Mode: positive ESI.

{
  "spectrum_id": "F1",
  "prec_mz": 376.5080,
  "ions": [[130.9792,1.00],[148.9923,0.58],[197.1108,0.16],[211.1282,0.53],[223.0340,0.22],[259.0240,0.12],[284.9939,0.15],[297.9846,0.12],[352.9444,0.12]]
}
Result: Reads as inorganic or metal-containing ion. A better scan would help confirm this. Confidence 0.78. Retention time: 1.2 min.

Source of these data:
Species named by the depositors: Skin microbe isolates
Instrument: impact HD
Sample: extract: SPE HLB, 100% MeOH elution; medium: TSB; setting: human skin isolate; material: culture extract of skin isolate
Project: Human Skin Microbiome Isolates
Keywords: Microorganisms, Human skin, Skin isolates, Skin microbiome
